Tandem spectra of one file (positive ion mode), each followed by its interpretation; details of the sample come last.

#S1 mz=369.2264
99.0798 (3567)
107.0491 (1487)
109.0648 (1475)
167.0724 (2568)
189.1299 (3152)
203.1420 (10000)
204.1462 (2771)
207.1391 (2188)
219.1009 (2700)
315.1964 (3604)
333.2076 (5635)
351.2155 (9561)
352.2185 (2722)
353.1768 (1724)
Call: Ion formula C20H33O6+; adduct and structure open. RT = 308 s

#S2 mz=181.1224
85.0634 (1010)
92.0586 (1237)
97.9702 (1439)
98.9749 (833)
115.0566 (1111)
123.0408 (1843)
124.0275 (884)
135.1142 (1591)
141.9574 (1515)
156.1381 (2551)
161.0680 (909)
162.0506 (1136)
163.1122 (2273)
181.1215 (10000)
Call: C11H17O2+; most likely C11H16O2 as [M+H]+. No structure assigned. RT = 308 s

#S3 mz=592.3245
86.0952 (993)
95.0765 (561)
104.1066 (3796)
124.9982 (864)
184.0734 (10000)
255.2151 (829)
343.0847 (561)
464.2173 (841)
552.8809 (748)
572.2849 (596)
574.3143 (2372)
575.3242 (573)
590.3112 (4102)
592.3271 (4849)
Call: C28H51NO10P+; most likely C28H50NO10P as [M+H]+. No structure assigned. RT = 308 s.
Structure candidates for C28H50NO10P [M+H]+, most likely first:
- 2-(prostaglandin H2)-glycero-3-phosphocholine, CCCCCC(O)C=CC1C2CC(OO2)C1CC=CCCCC(=O)OC(CO)COP(=O)([O-])OCC[N+](C)(C)C (36%)
- 2-(prostaglandin E2)-glycero-3-phosphocholine, CCCCCC(O)C=CC1C(O)CC(=O)C1CC=CCCCC(=O)OC(CO)COP(=O)([O-])OCC[N+](C)(C)C (36%)
- something else (28%)
Peak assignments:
- 104.1066 = C5H14NO+
- 184.0734 = C5H15NO4P+
- 574.3143 = C28H49NO9P+
- 592.3271 = precursor

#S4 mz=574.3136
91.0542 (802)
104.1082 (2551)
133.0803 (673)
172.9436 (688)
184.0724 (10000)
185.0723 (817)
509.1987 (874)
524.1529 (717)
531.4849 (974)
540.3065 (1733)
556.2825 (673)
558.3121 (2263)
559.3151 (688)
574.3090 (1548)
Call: Tentative composition C28H49NO9P+. RT = 309 s.
Structure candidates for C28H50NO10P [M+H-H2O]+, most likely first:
- 2-(prostaglandin E2)-glycero-3-phosphocholine, CCCCCC(O)C=CC1C(O)CC(=O)C1CC=CCCCC(=O)OC(CO)COP(=O)([O-])OCC[N+](C)(C)C (14%)
- 2-(prostaglandin H2)-glycero-3-phosphocholine, CCCCCC(O)C=CC1C2CC(OO2)C1CC=CCCCC(=O)OC(CO)COP(=O)([O-])OCC[N+](C)(C)C (12%)
- something else (74%)
Peak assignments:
- 91.0542 = C7H7+
- 184.0724 = C5H15NO4P+
- 574.3090 = precursor

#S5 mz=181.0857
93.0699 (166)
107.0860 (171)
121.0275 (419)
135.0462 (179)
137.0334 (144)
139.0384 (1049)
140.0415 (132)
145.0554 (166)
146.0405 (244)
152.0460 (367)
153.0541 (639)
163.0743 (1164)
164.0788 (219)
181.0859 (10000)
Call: C10H13O3+; most likely C10H12O3 as [M+H]+. No structure assigned. RT = 310 s.
Structure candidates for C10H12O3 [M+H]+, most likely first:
- 1-(2,4-Dihydroxyphenyl)-1-butanone, CCCC(=O)c1ccc(O)cc1O (7%)
- 4-hydroxy-6-[(E)-pent-1-enyl]pyran-2-one, CCCC=Cc1cc(O)cc(=O)o1 (5%)
- something else (88%)
Peak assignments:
- 93.0699 = C7H9+
- 107.0860 = C8H11+
- 121.0275 = C7H5O2+
- 139.0384 = C7H7O3+
- 152.0460 = C8H8O3+•
- 153.0541 = C8H9O3+
- 163.0743 = C10H11O2+
- 181.0859 = precursor

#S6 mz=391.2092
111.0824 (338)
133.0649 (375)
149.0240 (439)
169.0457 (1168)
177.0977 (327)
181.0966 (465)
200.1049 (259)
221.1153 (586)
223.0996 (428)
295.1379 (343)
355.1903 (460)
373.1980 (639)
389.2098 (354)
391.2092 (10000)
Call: Tentative composition C20H32NaO6+. RT = 311 s

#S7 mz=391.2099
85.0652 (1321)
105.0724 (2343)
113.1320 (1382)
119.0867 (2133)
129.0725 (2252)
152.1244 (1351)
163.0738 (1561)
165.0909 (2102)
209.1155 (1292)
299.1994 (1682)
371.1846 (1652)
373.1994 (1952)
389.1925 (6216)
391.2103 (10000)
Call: Tentative composition C20H32NaO6+. A better scan would help confirm this. RT = 313 s

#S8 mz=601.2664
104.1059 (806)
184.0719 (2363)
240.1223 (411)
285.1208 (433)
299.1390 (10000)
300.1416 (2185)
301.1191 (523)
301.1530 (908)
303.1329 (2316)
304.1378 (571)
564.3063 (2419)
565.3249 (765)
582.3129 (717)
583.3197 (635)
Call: Tentative composition C33H37N4O7+. A better scan would help confirm this. RT = 314 s.
Peak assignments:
- 104.1059 = C5H14NO+
- 184.0719 = C7H10N3O3+
- 240.1223 = C12H18NO4+
- 299.1390 = C17H19N2O3+
- 301.1530 = C17H21N2O3+
- 303.1329 = C16H19N2O4+

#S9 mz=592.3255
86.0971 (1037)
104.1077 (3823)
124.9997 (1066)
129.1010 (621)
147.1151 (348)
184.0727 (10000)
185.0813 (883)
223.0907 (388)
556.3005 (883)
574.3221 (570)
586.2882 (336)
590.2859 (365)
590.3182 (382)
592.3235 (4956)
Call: C28H51NO10P+; most likely C28H50NO10P as [M+H]+. No structure assigned. A better scan would help confirm this. RT = 315 s.
Structure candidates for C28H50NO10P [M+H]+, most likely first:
- 2-(prostaglandin E2)-glycero-3-phosphocholine, CCCCCC(O)C=CC1C(O)CC(=O)C1CC=CCCCC(=O)OC(CO)COP(=O)([O-])OCC[N+](C)(C)C (30%)
- 2-(prostaglandin H2)-glycero-3-phosphocholine, CCCCCC(O)C=CC1C2CC(OO2)C1CC=CCCCC(=O)OC(CO)COP(=O)([O-])OCC[N+](C)(C)C (30%)
- something else (40%)
Peak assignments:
- 86.0971 = C5H12N+
- 104.1077 = C5H14NO+
- 124.9997 = C2H6O4P+
- 184.0727 = C5H15NO4P+
- 185.0813 = C9H13O4+
- 556.3005 = C28H47NO8P+

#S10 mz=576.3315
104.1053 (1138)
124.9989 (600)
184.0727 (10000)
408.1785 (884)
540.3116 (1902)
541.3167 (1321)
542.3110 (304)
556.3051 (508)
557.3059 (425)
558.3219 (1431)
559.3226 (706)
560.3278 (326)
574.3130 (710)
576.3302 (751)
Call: Tentatively the lipid LPC 20:4;O2 (C28H50NO9P, [M+H]+). RT = 315 s.
Peak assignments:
- 124.9989 = C2H6O4P+
- 184.0727 = C5H15NO4P+
- 408.1785 = C17H31NO8P+
- 541.3167 = C28H48NO7P+•
- 576.3302 = precursor

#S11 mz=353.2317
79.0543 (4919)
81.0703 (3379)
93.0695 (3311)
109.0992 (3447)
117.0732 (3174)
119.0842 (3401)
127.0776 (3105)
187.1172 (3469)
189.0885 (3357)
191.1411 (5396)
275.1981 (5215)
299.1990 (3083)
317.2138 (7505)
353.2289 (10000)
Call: Precursor loses 3 H2O to 299.1990. By mass alone: 93.0695 C7H9+, 79.0543 C6H7+. No confident formula. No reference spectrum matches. RT = 315 s

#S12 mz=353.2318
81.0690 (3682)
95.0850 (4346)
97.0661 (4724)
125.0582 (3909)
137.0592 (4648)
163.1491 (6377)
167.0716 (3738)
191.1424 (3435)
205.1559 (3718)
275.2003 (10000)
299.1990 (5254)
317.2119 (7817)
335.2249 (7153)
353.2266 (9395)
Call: Precursor loses 3 H2O to 299.1990. By mass alone: 95.0850 C7H11+. No confident formula. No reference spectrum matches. RT = 316 s

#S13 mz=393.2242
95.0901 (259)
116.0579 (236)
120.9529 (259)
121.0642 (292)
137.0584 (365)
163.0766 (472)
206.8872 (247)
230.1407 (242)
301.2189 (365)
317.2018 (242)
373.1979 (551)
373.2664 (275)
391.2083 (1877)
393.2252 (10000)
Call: Tentative composition C20H34NaO6+. RT = 316 s

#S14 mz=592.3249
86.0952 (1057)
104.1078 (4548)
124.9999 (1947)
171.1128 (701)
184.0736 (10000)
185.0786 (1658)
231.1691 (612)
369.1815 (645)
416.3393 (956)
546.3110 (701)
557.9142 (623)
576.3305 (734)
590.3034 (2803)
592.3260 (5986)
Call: Tentative composition C28H51NO10P+. RT = 316 s.
Structure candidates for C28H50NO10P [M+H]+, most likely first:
- 2-(prostaglandin H2)-glycero-3-phosphocholine, CCCCCC(O)C=CC1C2CC(OO2)C1CC=CCCCC(=O)OC(CO)COP(=O)([O-])OCC[N+](C)(C)C (38%)
- 2-(prostaglandin E2)-glycero-3-phosphocholine, CCCCCC(O)C=CC1C(O)CC(=O)C1CC=CCCCC(=O)OC(CO)COP(=O)([O-])OCC[N+](C)(C)C (20%)
- something else (42%)
Peak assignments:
- 86.0952 = C5H12N+
- 124.9999 = C2H6O4P+
- 184.0736 = C5H15NO4P+
- 369.1815 = C19H30O5P+
- 592.3260 = precursor

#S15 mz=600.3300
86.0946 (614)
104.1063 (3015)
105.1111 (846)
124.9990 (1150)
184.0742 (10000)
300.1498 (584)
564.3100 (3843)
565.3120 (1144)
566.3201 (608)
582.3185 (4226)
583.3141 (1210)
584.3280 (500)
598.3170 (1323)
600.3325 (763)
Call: Ion formula C30H51NO9P+; adduct and structure open. A better scan would help confirm this. RT = 317 s

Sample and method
Source: Homo sapiens
MS platform: maXis 4G
Preparation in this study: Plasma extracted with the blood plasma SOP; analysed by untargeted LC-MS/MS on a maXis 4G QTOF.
Clinical group: healthy
Material: blood plasma
Dataset: Nobel twin study blood plasma
